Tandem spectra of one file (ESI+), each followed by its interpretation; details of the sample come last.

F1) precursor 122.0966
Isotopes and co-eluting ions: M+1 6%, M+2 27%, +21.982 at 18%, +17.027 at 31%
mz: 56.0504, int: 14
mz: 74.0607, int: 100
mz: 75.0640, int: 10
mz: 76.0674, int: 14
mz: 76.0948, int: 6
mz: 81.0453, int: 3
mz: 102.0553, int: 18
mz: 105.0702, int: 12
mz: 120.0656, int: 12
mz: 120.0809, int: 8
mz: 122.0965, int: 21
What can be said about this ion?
Ion C8H12N+, likely [M+H]+ of C8H11N; structure open. Much of the strong signal is not assigned to this ion. Eluted at 9.1 min. Collision energy 30.

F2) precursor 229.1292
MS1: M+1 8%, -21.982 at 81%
mz: 70.0658, int: 15 [C4H8N+]
mz: 72.0815, int: 5 [C4H10N+]
mz: 83.0609, int: 4
mz: 84.0813, int: 3
mz: 99.0920, int: 4
mz: 100.0760, int: 100 [C5H10NO+]
mz: 114.0664, int: 10 [C4H8N3O+]
mz: 114.0915, int: 10 [C6H12NO+]
mz: 116.0707, int: 10 [C5H10NO2+]
mz: 166.0973, int: 5 [C8H12N3O+]
mz: 181.0968, int: 4
mz: 212.1024, int: 3
mz: 213.1594, int: 7
mz: 229.1290, int: 10 [C9H17N4O3+ (precursor)]
Best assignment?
Tentatively CC1NC(=NCCCC(N)C(=O)O)N=C1O (C9H16N4O3, [M+H]+). (p = 0.70). Eluted at 9.1 min. Collision energy 30.
Chance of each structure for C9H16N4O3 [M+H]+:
CC1NC(=NCCCC(N)C(=O)O)N=C1O, p=70%
CC1N=C(NC(CCCN)C(=O)O)NC1=O, p=4%
none of these, p=26%

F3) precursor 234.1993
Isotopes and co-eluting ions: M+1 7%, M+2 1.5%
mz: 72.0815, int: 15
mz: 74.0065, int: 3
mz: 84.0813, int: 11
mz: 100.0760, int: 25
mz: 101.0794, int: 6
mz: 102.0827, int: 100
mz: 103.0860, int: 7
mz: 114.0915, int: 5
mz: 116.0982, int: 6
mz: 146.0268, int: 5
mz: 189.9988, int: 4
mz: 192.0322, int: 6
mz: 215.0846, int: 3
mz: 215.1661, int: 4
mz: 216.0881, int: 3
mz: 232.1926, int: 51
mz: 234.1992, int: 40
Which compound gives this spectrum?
Fragments with one fitting formula: 72.0815 C4H10N+. Eluted at 9.0 min. Collision energy 30.

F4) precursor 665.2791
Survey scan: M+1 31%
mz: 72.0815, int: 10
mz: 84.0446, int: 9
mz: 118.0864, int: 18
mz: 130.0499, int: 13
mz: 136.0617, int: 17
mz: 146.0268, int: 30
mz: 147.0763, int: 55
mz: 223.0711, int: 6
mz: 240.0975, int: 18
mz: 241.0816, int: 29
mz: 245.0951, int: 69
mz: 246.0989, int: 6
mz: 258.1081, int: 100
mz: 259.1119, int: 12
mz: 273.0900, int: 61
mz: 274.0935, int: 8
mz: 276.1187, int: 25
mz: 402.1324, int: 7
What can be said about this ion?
Fragments with one fitting formula: 147.0763 C5H11N2O3+, 130.0499 C5H8NO3+, 118.0864 C5H12NO2+, 84.0446 C4H6NO+, 72.0815 C4H10N+. Eluted at 9.1 min. Collision energy 30.

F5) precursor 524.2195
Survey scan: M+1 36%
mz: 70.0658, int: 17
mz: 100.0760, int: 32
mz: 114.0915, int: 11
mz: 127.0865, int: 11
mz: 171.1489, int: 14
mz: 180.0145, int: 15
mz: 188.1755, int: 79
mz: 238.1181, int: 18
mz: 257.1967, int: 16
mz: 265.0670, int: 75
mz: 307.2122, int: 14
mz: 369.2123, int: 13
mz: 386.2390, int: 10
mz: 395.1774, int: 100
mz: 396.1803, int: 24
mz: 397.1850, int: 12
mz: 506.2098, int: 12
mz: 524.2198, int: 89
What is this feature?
Losses from the precursor: H2O to 506.2098, C5H7NO3 to 395.1774. Fragments with one fitting formula: 70.0658 C4H8N+. Often a marker: 70.0658 (proline immonium); isomers are possible. Eluted at 9.1 min. Collision energy 30.

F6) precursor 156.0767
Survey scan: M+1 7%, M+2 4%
mz: 72.0815, int: 5 [C4H10N+]
mz: 85.0766, int: 4
mz: 95.0607, int: 5 [C5H7N2+]
mz: 110.0715, int: 100 [C5H8N3+ histidine immonium]
mz: 111.0748, int: 5
mz: 112.0217, int: 4
mz: 138.0661, int: 7 [C6H8N3O+]
mz: 141.0002, int: 4
mz: 156.0766, int: 42 [C6H10N3O2+ (precursor)]
What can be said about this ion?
Likely histidine, NC(Cc1c[nH]cn1)C(=O)O (C6H9N3O2, [M+H]+). (p = 0.90). Eluted at 9.1 min. Collision energy 30.
Chance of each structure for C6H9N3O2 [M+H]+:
histidine, NC(Cc1c[nH]cn1)C(=O)O, p=90%
none of these, p=10%

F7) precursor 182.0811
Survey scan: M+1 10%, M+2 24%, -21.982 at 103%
mz: 58.9958, int: 13
mz: 70.0659, int: 6 [C4H8N+]
mz: 72.0815, int: 10
mz: 111.0556, int: 10
mz: 119.0493, int: 10 [C8H7O+]
mz: 123.0441, int: 22 [C7H7O2+]
mz: 123.0804, int: 10 [C8H11O+]
mz: 136.0756, int: 100 [C8H10NO+]
mz: 137.0789, int: 10
mz: 139.1229, int: 8
mz: 144.0928, int: 7
mz: 147.0439, int: 13 [C9H7O2+]
mz: 162.1033, int: 8
mz: 165.0546, int: 55 [C9H9O3+]
mz: 166.1225, int: 6
mz: 180.0765, int: 12
mz: 180.1017, int: 6
mz: 182.0810, int: 12 [C9H12NO3+ (precursor)]
Best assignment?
Tentatively Tyrosine, NC(Cc1ccc(O)cc1)C(=O)O (C9H11NO3, [M+H]+). (p = 0.59). Eluted at 9.0 min. Collision energy 30.
Chance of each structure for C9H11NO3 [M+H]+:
Tyrosine, NC(Cc1ccc(O)cc1)C(=O)O, p=59%
none of these, p=41%

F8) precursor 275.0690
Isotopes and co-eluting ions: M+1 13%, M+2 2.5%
mz: 70.0658, int: 11 [C4H8N+]
mz: 84.0813, int: 9 [C5H10N+]
mz: 100.0219, int: 22 [C4H6NS+]
mz: 102.0552, int: 5 [C4H8NO2+]
mz: 112.0759, int: 14 [C6H10NO+]
mz: 116.0708, int: 19 [C5H10NO2+]
mz: 121.0284, int: 5 [C7H5O2+]
mz: 122.9393, int: 7
mz: 130.0498, int: 11 [C5H8NO3+]
mz: 130.0862, int: 5 [C6H12NO2+]
mz: 132.0113, int: 19 [C4H6NO2S+]
mz: 146.0269, int: 100 [C5H8NO2S+]
mz: 147.0302, int: 6
mz: 194.9600, int: 22
mz: 205.1002, int: 6
mz: 229.0098, int: 5
mz: 229.0637, int: 15 [C9H13N2O3S+]
mz: 275.0690, int: 30 [C10H15N2O5S+ (precursor)]
What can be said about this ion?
Best ion formula, uncertain: C10H15N2O5S+. (p = 0.80). Eluted at 8.8 min. Collision energy 30.

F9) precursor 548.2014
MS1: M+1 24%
mz: 72.0815, int: 19 [C4H10N+]
mz: 84.0448, int: 15 [C4H6NO+]
mz: 129.1023, int: 38 [C6H13N2O+]
mz: 130.0499, int: 23 [C5H8NO3+]
mz: 146.0269, int: 87 [C5H8NO2S+]
mz: 147.0763, int: 42 [C5H11N2O3+]
mz: 187.0898, int: 26 [C8H15N2OS+]
mz: 223.0710, int: 15 [C10H11N2O4+]
mz: 229.1179, int: 11 [C10H17N2O4+]
mz: 240.0975, int: 20 [C10H14N3O4+]
mz: 241.0814, int: 48 [C10H13N2O5+]
mz: 241.1002, int: 20
mz: 245.0951, int: 100
mz: 246.0985, int: 10
mz: 258.1080, int: 68
mz: 258.1265, int: 19 [C11H20N3O2S+]
mz: 273.0899, int: 40
mz: 387.1690, int: 14
Best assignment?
Ion C21H34N5O10S+, likely [M+H]+ of C21H33N5O10S; structure open. This scan alone may not settle the call. (p = 0.72). Eluted at 9.0 min. Collision energy 30.

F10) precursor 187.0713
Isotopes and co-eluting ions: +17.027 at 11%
mz: 70.0658, int: 14 [C4H8N+]
mz: 72.0815, int: 49 [C4H10N+]
mz: 84.0813, int: 18 [C5H10N+]
mz: 94.0655, int: 18 [C6H8N+]
mz: 98.0604, int: 14 [C5H8NO+]
mz: 100.0760, int: 42 [C5H10NO+]
mz: 101.0600, int: 15 [C5H9O2+]
mz: 129.1022, int: 21
mz: 130.0862, int: 18
mz: 140.0704, int: 49
mz: 141.0657, int: 74 [C6H9N2O2+]
mz: 141.1020, int: 24
mz: 142.0320, int: 36
mz: 144.0654, int: 26 [C6H10NO3+]
mz: 168.0653, int: 20
mz: 170.0809, int: 59
mz: 171.1489, int: 18
mz: 187.0711, int: 100 [C7H11N2O4+ (precursor)]
Best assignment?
Best ion formula, uncertain: C7H11N2O4+. (p = 0.87). Eluted at 8.9 min. Collision energy 30.
Chance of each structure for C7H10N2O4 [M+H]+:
AMPA, Cc1onc(O)c1CC(N)C(=O)O, p=32%
2-amino-3-(3,5-dioxopyrrolidin-2-yl)propanoic acid, NC(CC1NC(=O)CC1=O)C(=O)O, p=7%
2-amino-4-(3-oxo-1,2-oxazol-5-yl)butanoic acid, NC(CCc1cc(=O)[nH]o1)C(=O)O, p=3%
none of these, p=58%

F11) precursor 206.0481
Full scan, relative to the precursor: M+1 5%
mz: 56.0503, int: 28 [C3H6N+]
mz: 72.0815, int: 40 [C4H10N+]
mz: 84.0813, int: 8 [C5H10N+]
mz: 102.0553, int: 29 [C4H8NO2+]
mz: 105.0008, int: 9 [C3H5O2S+]
mz: 114.0374, int: 9 [C5H8NS+]
mz: 120.0809, int: 8
mz: 132.0113, int: 24 [C4H6NO2S+]
mz: 142.0319, int: 12 [C6H8NOS+]
mz: 146.0269, int: 9 [C5H8NO2S+]
mz: 158.0269, int: 9 [C6H8NO2S+]
mz: 159.0762, int: 12
mz: 160.0425, int: 88 [C6H10NO2S+]
mz: 161.0459, int: 8
mz: 162.0578, int: 8 [C6H12NO2S+]
mz: 162.0758, int: 15 [C6H12NO4+]
mz: 190.1224, int: 100
mz: 206.0479, int: 19 [C7H12NO4S+ (precursor)]
What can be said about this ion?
Ion C7H12NO4S+, likely [M+H]+ of C7H11NO4S; structure open. (p = 0.93). Eluted at 9.1 min. Collision energy 30.
Chance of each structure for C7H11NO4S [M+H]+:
CC(C(=O)O)C1NC(C(=O)O)CS1 (in silico), p=8%
1,4-thiazepane-3,5-dicarboxylic acid, O=C(O)C1CCSCC(C(=O)O)N1, p=6%
CC1SCC(C(=O)O)NC1C(=O)O (in silico), p=4%
5-(1-hydroxyethyl)-6-oxothiomorpholine-3-carboxylic acid, CC(O)C1NC(C(=O)O)CSC1=O, p=3%
none of these, p=79%

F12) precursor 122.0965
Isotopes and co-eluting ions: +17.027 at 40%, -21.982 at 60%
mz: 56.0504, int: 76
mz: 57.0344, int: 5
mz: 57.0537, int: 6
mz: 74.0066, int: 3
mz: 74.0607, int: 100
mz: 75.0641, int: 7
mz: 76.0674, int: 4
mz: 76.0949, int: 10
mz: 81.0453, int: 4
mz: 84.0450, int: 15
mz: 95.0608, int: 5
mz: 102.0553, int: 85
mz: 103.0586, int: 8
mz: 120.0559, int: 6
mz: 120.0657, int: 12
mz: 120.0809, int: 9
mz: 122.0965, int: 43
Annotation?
Ion C8H12N+, likely [M+H]+ of C8H11N; structure open. Much of the strong signal is not assigned to this ion. Eluted at 8.9 min. Collision energy 30.

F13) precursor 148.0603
mz: 71.0499, int: 11 [C4H7O+]
mz: 72.0815, int: 27
mz: 74.0243, int: 8 [C2H4NO2+]
mz: 84.0449, int: 100 [C4H6NO+]
mz: 88.0398, int: 18 [C3H6NO2+]
mz: 89.0238, int: 15 [C3H5O3+]
mz: 100.0219, int: 24
mz: 101.0171, int: 22
mz: 102.0376, int: 7
mz: 102.0553, int: 52 [C4H8NO2+]
mz: 112.0759, int: 6
mz: 113.0599, int: 23
mz: 130.0499, int: 59 [C5H8NO3+]
mz: 130.0862, int: 9
mz: 131.0702, int: 8
mz: 146.0270, int: 11
mz: 146.1004, int: 8
mz: 148.0602, int: 18 [C5H10NO4+ (precursor)]
Best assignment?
Ion C5H10NO4+, likely [M+H]+ of C5H9NO4; structure open. (p = 0.84) The spectrum may be mixed. Eluted at 9.1 min. Collision energy 30.
Chance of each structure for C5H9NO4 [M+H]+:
glutamic acid, NC(CCC(=O)O)C(=O)O, p=13%
threo-beta-Methylaspartic acid, CC(C(=O)O)C(N)C(=O)O, p=13%
4-Hydroxyglutamate semialdehyde, NC(CC(O)C=O)C(=O)O, p=8%
none of these, p=66%

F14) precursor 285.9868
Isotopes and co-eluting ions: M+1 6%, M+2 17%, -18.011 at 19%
mz: 55.0187, int: 52 [C3H3O+]
mz: 70.0659, int: 38 [C4H8N+]
mz: 72.0815, int: 24 [C4H10N+]
mz: 84.0813, int: 100 [C5H10N+]
mz: 89.0424, int: 31 [C4H9S+]
mz: 98.0240, int: 38 [C4H4NO2+]
mz: 101.0172, int: 14
mz: 102.0012, int: 15 [C3H4NOS+]
mz: 118.9621, int: 17 [C3H3OS2+]
mz: 129.1023, int: 21
mz: 129.9957, int: 14 [C4H4NO2S+]
mz: 140.1181, int: 44
mz: 147.0221, int: 36
mz: 161.9676, int: 30 [C4H4NO2S2+]
mz: 178.9287, int: 23 [C4H3O2S3+]
mz: 240.9653, int: 18 [C6H9O4S3+]
mz: 244.1653, int: 50
mz: 249.9655, int: 13 [C7H8NO3S3+]
What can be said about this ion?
Ion C7H12NO5S3+, likely [M+H]+ of C7H11NO5S3; structure open. (p = 0.85). Eluted at 9.0 min. Collision energy 30.

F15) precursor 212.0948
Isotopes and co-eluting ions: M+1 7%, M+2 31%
mz: 57.0708, int: 1 [C4H9+]
mz: 58.0656, int: 1 [C3H8N+]
mz: 72.0815, int: 2 [C4H10N+]
mz: 81.0340, int: 1 [C5H5O+]
mz: 84.0814, int: 1 [C5H10N+]
mz: 90.0918, int: 5 [C4H12NO+]
mz: 95.0496, int: 1 [C6H7O+]
mz: 110.0602, int: 1 [C6H8NO+]
mz: 123.0112, int: 2 [C3H7O3S+]
mz: 134.0269, int: 1 [C4H8NO2S+]
mz: 141.0004, int: 5
mz: 158.0269, int: 3
mz: 168.0688, int: 1 [C5H14NO3S+]
mz: 195.0763, int: 1
mz: 196.0966, int: 1
mz: 212.0948, int: 100 [C7H18NO4S+ (precursor)]
Annotation?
Best ion formula, uncertain: C7H18NO4S+. (p = 0.78). Eluted at 9.0 min. Collision energy 30.
Chance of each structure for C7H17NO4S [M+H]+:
C[N+](C)(CCO)CCCS(=O)(=O)[O-], p=28%
CCN(CCO)CCCS(=O)(=O)O (in silico), p=3%
none of these, p=69%

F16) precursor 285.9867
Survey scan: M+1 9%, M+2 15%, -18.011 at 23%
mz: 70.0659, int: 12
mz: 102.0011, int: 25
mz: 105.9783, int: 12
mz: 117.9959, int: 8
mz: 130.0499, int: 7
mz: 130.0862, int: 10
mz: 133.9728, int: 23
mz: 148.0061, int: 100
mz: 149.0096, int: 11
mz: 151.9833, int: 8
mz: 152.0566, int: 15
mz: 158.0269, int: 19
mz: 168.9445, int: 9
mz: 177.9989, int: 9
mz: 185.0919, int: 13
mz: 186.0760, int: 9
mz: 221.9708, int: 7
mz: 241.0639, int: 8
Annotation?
Candidate ion formulas, none certain: C6H10NO8P2+ (score 0.41, explains 54%). Fragments with one fitting formula: 130.0499 C5H8NO3+, 70.0659 C4H8N+. Eluted at 8.7 min. Collision energy 30.

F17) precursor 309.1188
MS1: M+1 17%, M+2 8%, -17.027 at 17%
mz: 72.0815, int: 4
mz: 84.0813, int: 4 [C5H10N+]
mz: 95.0608, int: 6 [C5H7N2+]
mz: 107.0606, int: 4 [C6H7N2+]
mz: 130.0498, int: 4 [C5H8NO3+]
mz: 134.0712, int: 30 [C7H8N3+]
mz: 136.0868, int: 23 [C7H10N3+]
mz: 140.0579, int: 4
mz: 146.0268, int: 5
mz: 156.0654, int: 7 [C7H10NO3+]
mz: 180.0765, int: 100 [C8H10N3O2+]
mz: 181.0800, int: 10
mz: 219.1237, int: 5 [C11H15N4O+]
mz: 236.1025, int: 11 [C11H14N3O3+]
mz: 247.1185, int: 11 [C12H15N4O2+]
mz: 263.1135, int: 11 [C12H15N4O3+]
mz: 265.1291, int: 13 [C12H17N4O3+]
mz: 309.1191, int: 37 [C13H17N4O5+ (precursor)]
Identity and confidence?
Best ion formula, uncertain: C13H17N4O5+. (p = 0.65). Eluted at 8.9 min. Collision energy 30.

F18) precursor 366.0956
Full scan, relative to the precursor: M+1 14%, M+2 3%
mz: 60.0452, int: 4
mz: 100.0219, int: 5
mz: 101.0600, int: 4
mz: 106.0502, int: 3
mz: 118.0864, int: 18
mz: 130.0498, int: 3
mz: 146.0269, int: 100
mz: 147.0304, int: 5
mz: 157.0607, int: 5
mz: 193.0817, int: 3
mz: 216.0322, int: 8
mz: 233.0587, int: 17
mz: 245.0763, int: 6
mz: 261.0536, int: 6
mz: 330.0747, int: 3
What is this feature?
Candidate ion formulas, none certain: C12H20N3O8S+ (score 0.46, explains 96%). Fragments with one fitting formula: 118.0864 C5H12NO2+. Eluted at 9.0 min. Collision energy 30.

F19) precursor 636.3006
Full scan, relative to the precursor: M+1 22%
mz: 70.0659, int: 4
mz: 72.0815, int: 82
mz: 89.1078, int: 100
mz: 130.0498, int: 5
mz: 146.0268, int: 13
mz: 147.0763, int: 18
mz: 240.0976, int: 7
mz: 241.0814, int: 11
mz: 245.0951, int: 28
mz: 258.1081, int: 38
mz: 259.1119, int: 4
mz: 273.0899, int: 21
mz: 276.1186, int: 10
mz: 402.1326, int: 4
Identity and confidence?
Fragments with one fitting formula: 147.0763 C5H11N2O3+, 89.1078 C4H13N2+, 72.0815 C4H10N+. Eluted at 9.1 min. Collision energy 30.

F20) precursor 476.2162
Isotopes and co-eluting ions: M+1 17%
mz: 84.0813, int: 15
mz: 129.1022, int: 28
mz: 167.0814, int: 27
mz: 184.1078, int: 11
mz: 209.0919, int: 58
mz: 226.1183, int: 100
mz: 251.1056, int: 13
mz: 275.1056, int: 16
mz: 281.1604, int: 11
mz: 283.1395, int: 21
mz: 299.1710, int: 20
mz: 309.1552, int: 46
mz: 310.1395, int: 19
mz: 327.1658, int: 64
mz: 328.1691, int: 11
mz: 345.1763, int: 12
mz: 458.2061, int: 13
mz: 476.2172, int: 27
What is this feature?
Losses from the precursor: H2O to 458.2061. Fragments with one fitting formula: 84.0813 C5H10N+. Often a marker: 84.0813 (lysine or pipecolate immonium); isomers are possible. Eluted at 9.0 min. Collision energy 30.

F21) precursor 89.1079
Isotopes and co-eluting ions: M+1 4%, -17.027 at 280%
mz: 58.0660, int: 12 [C3H8N+]
mz: 70.0659, int: 4
mz: 72.0815, int: 100 [C4H10N+]
mz: 73.0848, int: 4
Annotation?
Ion C4H13N2+, likely [M+H]+ of C4H12N2; structure open. (p = 0.81). Eluted at 8.7 min. Collision energy 30.
Chance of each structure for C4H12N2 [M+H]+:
Putrescine, NCCCCN, p=11%
1,1-Dimethylethylenediamine, CN(C)CCN, p=5%
N-Ethylethylenediamine, CCNCCN, p=3%
none of these, p=81%

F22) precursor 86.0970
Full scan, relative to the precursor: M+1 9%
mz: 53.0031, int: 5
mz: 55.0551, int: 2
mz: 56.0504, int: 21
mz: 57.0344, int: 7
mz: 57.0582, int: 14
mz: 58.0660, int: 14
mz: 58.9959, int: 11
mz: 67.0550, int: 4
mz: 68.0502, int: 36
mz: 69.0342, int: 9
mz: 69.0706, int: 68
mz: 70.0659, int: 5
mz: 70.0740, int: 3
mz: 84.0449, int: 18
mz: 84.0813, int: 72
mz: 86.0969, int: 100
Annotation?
Best ion formula, uncertain: C5H12N+. May be an in-source fragment. Eluted at 8.9 min. Collision energy 30.

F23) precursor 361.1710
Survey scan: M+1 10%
mz: 70.0659, int: 26 [C4H8N+]
mz: 72.0815, int: 100 [C4H10N+]
mz: 84.0450, int: 10 [C4H6NO+]
mz: 84.0813, int: 24 [C5H10N+]
mz: 102.0553, int: 11 [C4H8NO2+]
mz: 116.0708, int: 11 [C5H10NO2+]
mz: 129.1023, int: 21 [C6H13N2O+]
mz: 130.0499, int: 24 [C5H8NO3+]
mz: 133.0607, int: 18 [C4H9N2O3+]
mz: 146.0269, int: 35
mz: 147.0763, int: 30 [C5H11N2O3+]
mz: 147.1127, int: 14 [C6H15N2O2+]
mz: 171.0763, int: 17 [C7H11N2O3+]
mz: 201.1232, int: 16 [C9H17N2O3+]
mz: 244.0925, int: 16 [C9H14N3O5+]
mz: 245.0766, int: 23 [C9H13N2O6+]
mz: 262.1030, int: 59 [C9H16N3O6+]
mz: 262.1394, int: 23 [C10H20N3O5+]
What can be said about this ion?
Best ion formula, uncertain: C14H25N4O7+. This spectrum alone may not be enough to confirm it. (p = 0.66). Eluted at 8.8 min. Collision energy 30.

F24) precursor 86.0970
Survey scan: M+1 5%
mz: 53.0031, int: 6
mz: 56.0504, int: 18 [C3H6N+]
mz: 57.0344, int: 4
mz: 57.0582, int: 13
mz: 58.0660, int: 17 [C3H8N+]
mz: 58.9958, int: 2
mz: 67.0550, int: 3
mz: 68.0502, int: 32
mz: 69.0342, int: 7
mz: 69.0706, int: 65 [C5H9+]
mz: 70.0659, int: 4 [C4H8N+]
mz: 70.0739, int: 4
mz: 84.0450, int: 23
mz: 84.0814, int: 39
mz: 86.0970, int: 100 [C5H12N+ (precursor)]
Which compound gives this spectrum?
Ion C5H12N+, likely [M+H]+ of C5H11N; structure open. (p = 0.76). Eluted at 9.1 min. Collision energy 30.
Chance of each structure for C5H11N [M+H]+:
Piperidine, C1CCNCC1, p=19%
Cyclopentylamine, NC1CCCC1, p=6%
none of these, p=75%

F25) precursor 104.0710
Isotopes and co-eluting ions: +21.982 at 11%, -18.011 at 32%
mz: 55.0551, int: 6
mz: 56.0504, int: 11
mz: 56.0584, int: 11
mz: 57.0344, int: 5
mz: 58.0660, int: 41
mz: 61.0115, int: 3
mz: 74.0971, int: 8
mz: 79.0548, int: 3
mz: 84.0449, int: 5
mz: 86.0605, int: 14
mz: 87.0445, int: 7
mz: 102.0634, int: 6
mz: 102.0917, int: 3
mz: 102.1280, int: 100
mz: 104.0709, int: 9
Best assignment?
Best ion formula, uncertain: C4H10NO2+. Much of the strong signal is not assigned to this ion. Eluted at 9.1 min. Collision energy 30.

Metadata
Organism or sample type: Mus musculus gut microbiota
Acquired on: Thermo Q Exactive Orbitrap
Sample metadata: treatment: 13C-cellulose; dose: 4 g/L; material: culture medium of fecal microbiota; method: HILIC positive mode; time: 24 h; chromatography: HILIC; SeQuant ZIC-HILIC (150 x 2.1mm, 5um)
Study: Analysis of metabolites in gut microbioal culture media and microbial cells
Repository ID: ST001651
